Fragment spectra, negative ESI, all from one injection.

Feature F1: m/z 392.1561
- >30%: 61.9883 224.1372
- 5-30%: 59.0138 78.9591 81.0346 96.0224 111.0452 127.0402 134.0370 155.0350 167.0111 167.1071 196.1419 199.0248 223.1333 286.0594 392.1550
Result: Fragments with one fitting formula: 155.0350 C7H7O4-, 127.0402 C6H7O3-, 111.0452 C6H7O2-, 81.0346 C5H5O-, 59.0138 C2H3O2-. Collision energy 27.5.

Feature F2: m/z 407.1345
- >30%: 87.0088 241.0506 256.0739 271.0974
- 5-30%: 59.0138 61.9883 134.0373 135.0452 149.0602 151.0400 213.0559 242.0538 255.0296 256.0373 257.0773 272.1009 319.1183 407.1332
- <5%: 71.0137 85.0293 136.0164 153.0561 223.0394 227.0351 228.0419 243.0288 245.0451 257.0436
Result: Likely formula C20H24O9 ([M-H]-, ion C20H23O9-). Estimated probability 0.74. Collision energy 27.5.
Fragment ions: 59.0138 C2H3O2-; 71.0137 C3H3O2-; 87.0088 C3H3O3-; 134.0373 C8H6O2-•; 135.0452 C8H7O2-; 149.0602 C9H9O2-; 151.0400 C8H7O3-; 153.0561 C8H9O3-; 213.0559 C13H9O3-; 227.0351 C13H7O4-; 241.0506 C14H9O4-; 256.0739 C15H12O4-•; 271.0974 C16H15O4-; 319.1183 C17H19O6- (loss of C3H4O3); 407.1332 C20H23O9- (precursor)

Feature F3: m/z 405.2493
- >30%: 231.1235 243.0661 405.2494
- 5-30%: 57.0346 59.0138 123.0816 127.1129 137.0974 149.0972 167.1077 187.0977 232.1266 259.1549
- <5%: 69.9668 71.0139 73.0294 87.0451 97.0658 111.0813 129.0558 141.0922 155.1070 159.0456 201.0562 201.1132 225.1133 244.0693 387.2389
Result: Tentative composition C20H37O8-. Estimated probability 0.83. Collision energy 27.5.
Fragment ions: 57.0346 C3H5O-; 59.0138 C2H3O2-; 73.0294 C3H5O2-; 111.0813 C7H11O-; 123.0816 C8H11O-; 127.1129 C8H15O-; 137.0974 C9H13O-; 149.0972 C10H13O-; 155.1070 C9H15O2-; 159.0456 C10H7O2-; 167.1077 C10H15O2-; 187.0977 C9H15O4-; 201.1132 C10H17O4-; 231.1235 C11H19O5-; 259.1549 C13H23O5-; 387.2389 C20H35O7- (loss of H2O); 405.2494 C20H37O8- (precursor)

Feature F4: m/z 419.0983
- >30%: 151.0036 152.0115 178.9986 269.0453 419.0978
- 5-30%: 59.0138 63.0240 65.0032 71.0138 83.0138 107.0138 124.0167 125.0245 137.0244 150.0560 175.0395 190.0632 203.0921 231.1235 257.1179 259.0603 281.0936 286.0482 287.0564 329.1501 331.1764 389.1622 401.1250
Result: [M-H]- of C20H20O10; a weak lead is Tetrahydoxy-flavanone pentoside, O=C1c2c(O)cc(O)cc2OC(c2ccc(O)cc2)C1OC1OCC(O)C(O)C1O or something close to it. Likely class: Flavonoids. Estimated probability 0.52. Collision energy 27.5.
Fragment ions: 59.0138 C2H3O2-; 63.0240 C5H3-; 65.0032 C4HO-; 71.0138 C3H3O2-; 83.0138 C4H3O2-; 124.0167 C6H4O3-•; 125.0245 C6H5O3-; 137.0244 C7H5O3-; 152.0115 C7H4O4-•; 175.0395 C10H7O3-; 257.1179 C16H17O3-; 269.0453 C15H9O5-; 286.0482 C15H10O6-•; 287.0564 C15H11O6-; 419.0978 C20H19O10- (precursor)

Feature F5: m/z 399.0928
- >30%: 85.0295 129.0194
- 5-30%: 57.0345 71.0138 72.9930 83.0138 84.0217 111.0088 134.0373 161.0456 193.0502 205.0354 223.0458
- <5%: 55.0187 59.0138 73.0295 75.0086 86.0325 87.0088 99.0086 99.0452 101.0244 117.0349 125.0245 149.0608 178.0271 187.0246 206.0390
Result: [M-H]- of C17H20O11; a weak lead is COc1cc(C=CC(=O)OC(C(=O)O)C(O)C(OC)C(O)C(=O)O)ccc1O or something close to it. Estimated probability 0.52. Collision energy 27.5.
Fragment ions: 55.0187 C3H3O-; 57.0345 C3H5O-; 71.0138 C3H3O2-; 72.9930 C2HO3-; 83.0138 C4H3O2-; 85.0295 C4H5O2-; 101.0244 C4H5O3-; 111.0088 C5H3O3-; 129.0194 C5H5O4-; 134.0373 C8H6O2-•; 161.0456 C6H9O5-; 193.0502 C10H9O4-; 205.0354 C7H9O7-; 223.0458 C7H11O8-
Candidates for C17H20O11 [M-H]-, with the chance of each: COc1cc(C=CC(=O)OC(C(=O)O)C(O)C(OC)C(O)C(=O)O)ccc1O 23%; something else 77%

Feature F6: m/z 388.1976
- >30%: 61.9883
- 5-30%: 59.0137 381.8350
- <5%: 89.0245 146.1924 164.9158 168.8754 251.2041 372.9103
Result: Tentative composition C18H30NO8-. Estimated probability 0.56. Collision energy 27.5.
Fragment ions: 59.0137 C2H3O2-; 89.0245 C3H5O3-

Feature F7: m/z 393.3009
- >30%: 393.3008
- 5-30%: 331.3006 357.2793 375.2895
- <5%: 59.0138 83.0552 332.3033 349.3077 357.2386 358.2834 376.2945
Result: Likely formula C24H42O4 ([M-H]-, ion C24H41O4-). Estimated probability 0.90. Collision energy 27.5.
Fragment ions: 59.0138 C2H3O2-; 331.3006 C23H39O- (loss of CH2O3); 357.2793 C24H37O2- (loss of 2 H2O); 393.3008 C24H41O4- (precursor)

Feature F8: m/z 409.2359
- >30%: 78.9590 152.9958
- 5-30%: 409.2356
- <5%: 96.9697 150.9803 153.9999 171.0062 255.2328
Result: Probably LPA 16:0, C19H39O7P, as [M-H]-. Estimated probability 0.84. Collision energy 27.5.
Fragment ions: 78.9590 O3P-; 96.9697 H2O4P-; 152.9958 C3H6O5P-; 409.2356 C19H38O7P- (precursor)

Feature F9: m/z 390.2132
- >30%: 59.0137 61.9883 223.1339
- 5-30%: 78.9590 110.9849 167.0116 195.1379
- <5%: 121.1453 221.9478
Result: Tentative formulas, best first: C18H32NO8-, score 0.79. Under C18H32NO8-: main product ions: 223.1339 C13H19O3-, 59.0137 C2H3O2-. Collision energy 27.5.

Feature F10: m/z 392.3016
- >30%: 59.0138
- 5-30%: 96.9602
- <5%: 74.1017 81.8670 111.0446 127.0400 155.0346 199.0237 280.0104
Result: Tentative composition C20H42NO6-. Estimated probability 0.51. Collision energy 27.5.
Fragment ions: 59.0138 C2H3O2-; 127.0400 C6H7O3-

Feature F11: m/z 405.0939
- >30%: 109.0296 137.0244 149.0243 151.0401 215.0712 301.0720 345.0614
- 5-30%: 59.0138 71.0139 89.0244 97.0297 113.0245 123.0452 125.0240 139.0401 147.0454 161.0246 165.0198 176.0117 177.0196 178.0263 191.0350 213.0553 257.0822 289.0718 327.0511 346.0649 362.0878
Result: Tentative formulas, best first: C18H17N2O9-, score 0.86. The first would be C18H18N2O9 as [M-H]-. Under C18H17N2O9-: fragment formulas: 362.0878 C17H16NO8-, 345.0614 C17H13O8-, 327.0511 C17H11O7-, 301.0720 C16H13O6-, 289.0718 C15H13O6-, 257.0822 C15H13O4-, 215.0712 C13H11O3-, 213.0553 C13H9O3-, 191.0350 C10H7O4-, 177.0196 C9H5O4-, 165.0198 C8H5O4-, 161.0246 C9H5O3-, 151.0401 C8H7O3-, 149.0243 C8H5O3-, 147.0454 C9H7O2-, 139.0401 C7H7O3-, 137.0244 C7H5O3-, 125.0240 C6H5O3-, 123.0452 C7H7O2-, 113.0245 C5H5O3-, 109.0296 C6H5O2-, 97.0297 C5H5O2-, 89.0244 C3H5O3-, 71.0139 C3H3O2-, 59.0138 C2H3O2-. Collision energy 27.5.

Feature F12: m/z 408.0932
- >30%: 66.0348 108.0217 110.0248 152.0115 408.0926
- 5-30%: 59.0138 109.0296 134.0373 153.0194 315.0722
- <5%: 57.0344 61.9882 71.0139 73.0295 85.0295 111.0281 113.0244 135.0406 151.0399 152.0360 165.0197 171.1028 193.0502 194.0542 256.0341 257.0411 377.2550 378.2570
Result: Fragments with one fitting formula: 110.0248 C5H4NO2-, 109.0296 C6H5O2-, 66.0348 C4H4N-, 59.0138 C2H3O2-. Collision energy 27.5.

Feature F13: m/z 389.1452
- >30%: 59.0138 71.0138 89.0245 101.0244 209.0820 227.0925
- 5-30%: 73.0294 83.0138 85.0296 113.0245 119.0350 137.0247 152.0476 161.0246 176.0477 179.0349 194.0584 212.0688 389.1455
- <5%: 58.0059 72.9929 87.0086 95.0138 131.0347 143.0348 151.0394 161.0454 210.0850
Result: [M-H]- of C17H26O10; a weak lead is COc1cc(CC(O)COC2OC(CO)C(O)C(O)C2O)cc(OC)c1O or something close to it. Estimated probability 0.50. Collision energy 27.5.
Fragment ions: 59.0138 C2H3O2-; 71.0138 C3H3O2-; 73.0294 C3H5O2-; 83.0138 C4H3O2-; 85.0296 C4H5O2-; 87.0086 C3H3O3-; 89.0245 C3H5O3-; 95.0138 C5H3O2-; 101.0244 C4H5O3-; 113.0245 C5H5O3-; 119.0350 C4H7O4-; 131.0347 C5H7O4-; 137.0247 C7H5O3-; 151.0394 C8H7O3-; 161.0246 C9H5O3-; 161.0454 C6H9O5-; 179.0349 C9H7O4-; 194.0584 C10H10O4-•; 209.0820 C11H13O4-; 227.0925 C11H15O5-; 389.1455 C17H25O10- (precursor)
Candidates for C17H26O10 [M-H]-, with the chance of each: COc1cc(CC(O)COC2OC(CO)C(O)C(O)C2O)cc(OC)c1O 22%; Todatriol glucoside, COc1cc(CC(O)COC2OC(CO)C(O)C(O)C2O)cc(O)c1OC 7%; something else 71%

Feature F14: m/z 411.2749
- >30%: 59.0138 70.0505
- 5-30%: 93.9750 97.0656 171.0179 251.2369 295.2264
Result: Tentative composition C23H39O6-. Estimated probability 0.87. Collision energy 27.5.
Fragment ions: 59.0138 C2H3O2-; 97.0656 C6H9O-

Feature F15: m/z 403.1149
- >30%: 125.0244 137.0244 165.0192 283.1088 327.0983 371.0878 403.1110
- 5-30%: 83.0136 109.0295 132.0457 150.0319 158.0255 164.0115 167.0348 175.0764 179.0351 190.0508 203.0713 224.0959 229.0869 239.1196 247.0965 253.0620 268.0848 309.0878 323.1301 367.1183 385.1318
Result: Tentative formulas, best first: C19H19N2O8-, score 0.80. The first would be C19H20N2O8 as [M-H]-. Under C19H19N2O8-: main product ions: 371.0878 C18H15N2O7-, 327.0983 C17H15N2O5-, 309.0878 C17H13N2O4-, 283.1088 C16H15N2O3-, 253.0620 C14H9N2O3-, 239.1196 C15H15N2O-, 229.0869 C14H13O3-, 203.0713 C12H11O3-, 190.0508 C10H8NO3-, 179.0351 C9H7O4-, 175.0764 C11H11O2-, 167.0348 C8H7O4-, 165.0192 C8H5O4-, 137.0244 C7H5O3-, 132.0457 C8H6NO-, 125.0244 C6H5O3-, 109.0295 C6H5O2-, 83.0136 C4H3O2-. Collision energy 27.5.

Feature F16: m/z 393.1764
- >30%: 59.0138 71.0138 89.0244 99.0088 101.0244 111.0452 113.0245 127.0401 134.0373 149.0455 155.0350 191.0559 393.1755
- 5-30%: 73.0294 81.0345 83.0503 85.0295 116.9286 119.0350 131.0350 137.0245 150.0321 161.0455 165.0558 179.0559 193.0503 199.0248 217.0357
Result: Likely formula C17H30O10 ([M-H]-, ion C17H29O10-). Estimated probability 0.83. Collision energy 27.5.
Fragment ions: 59.0138 C2H3O2-; 71.0138 C3H3O2-; 73.0294 C3H5O2-; 81.0345 C5H5O-; 83.0503 C5H7O-; 85.0295 C4H5O2-; 89.0244 C3H5O3-; 99.0088 C4H3O3-; 101.0244 C4H5O3-; 111.0452 C6H7O2-; 113.0245 C5H5O3-; 119.0350 C4H7O4-; 127.0401 C6H7O3-; 131.0350 C5H7O4-; 134.0373 C8H6O2-•; 137.0245 C7H5O3-; 149.0455 C5H9O5-; 150.0321 C8H6O3-•; 155.0350 C7H7O4-; 161.0455 C6H9O5-; 165.0558 C9H9O3-; 179.0559 C6H11O6-; 191.0559 C7H11O6-; 193.0503 C10H9O4-; 199.0248 C8H7O6-; 217.0357 C8H9O7-; 393.1755 C17H29O10- (precursor)
Candidates for C17H30O10 [M-H]-, with the chance of each: CCC=CCCOC1OC(COC2OCC(O)(CO)C2O)C(O)C(O)C1O 4%; CC(C)=CCCOC1OC(COC2OCC(O)(CO)C2O)C(O)C(O)C1O 3%; CC(C)C=CCOC1OC(COC2OCC(O)(CO)C2O)C(O)C(O)C1O 3%; CCC=CCCOC1OC(CO)C(O)C(O)C1OC1OCC(O)C(O)C1O 3%; something else 87%

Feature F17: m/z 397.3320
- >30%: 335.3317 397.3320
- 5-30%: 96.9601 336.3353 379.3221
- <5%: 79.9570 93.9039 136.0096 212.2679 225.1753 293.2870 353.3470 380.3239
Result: Mass differences fit H2O to 379.3221. Tentative formulas, best first: C24H45O4-, score 0.92. The first would be C24H46O4 as [M-H]-. Under C24H45O4-: assigned ions: 379.3221 C24H43O3-, 335.3317 C23H43O-. Collision energy 27.5.

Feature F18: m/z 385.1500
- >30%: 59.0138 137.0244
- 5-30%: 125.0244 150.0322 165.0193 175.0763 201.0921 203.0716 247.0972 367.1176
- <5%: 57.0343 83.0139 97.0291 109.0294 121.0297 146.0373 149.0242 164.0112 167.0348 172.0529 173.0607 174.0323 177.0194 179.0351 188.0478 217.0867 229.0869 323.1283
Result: Tentative composition C18H25O9-. Estimated probability 0.78. Collision energy 27.5.
Fragment ions: 59.0138 C2H3O2-; 125.0244 C6H5O3-; 137.0244 C7H5O3-; 165.0193 C8H5O4-; 175.0763 C11H11O2-; 201.0921 C13H13O2-; 203.0716 C12H11O3-; 247.0972 C14H15O4-

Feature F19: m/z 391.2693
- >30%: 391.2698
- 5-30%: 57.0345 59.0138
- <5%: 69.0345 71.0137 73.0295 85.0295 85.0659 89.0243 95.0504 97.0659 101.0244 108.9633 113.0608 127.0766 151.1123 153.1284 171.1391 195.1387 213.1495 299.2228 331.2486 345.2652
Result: Tentative composition C20H39O7-. Estimated probability 0.58. Collision energy 27.5.
Fragment ions: 57.0345 C3H5O-; 59.0138 C2H3O2-; 69.0345 C4H5O-; 71.0137 C3H3O2-; 73.0295 C3H5O2-; 85.0295 C4H5O2-; 85.0659 C5H9O-; 89.0243 C3H5O3-; 97.0659 C6H9O-; 113.0608 C6H9O2-; 153.1284 C10H17O-; 171.1391 C10H19O2-; 213.1495 C12H21O3-; 299.2228 C17H31O4- (loss of C3H8O3); 331.2486 C18H35O5- (loss of C2H4O2); 345.2652 C19H37O5- (loss of CH2O2); 391.2698 C20H39O7- (precursor)

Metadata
Organism listed for the study: Saraca dives
Acquired on: Q Exactive
Project: Reference metabolome of Saraca dives, several tissues, redundant spectra removed
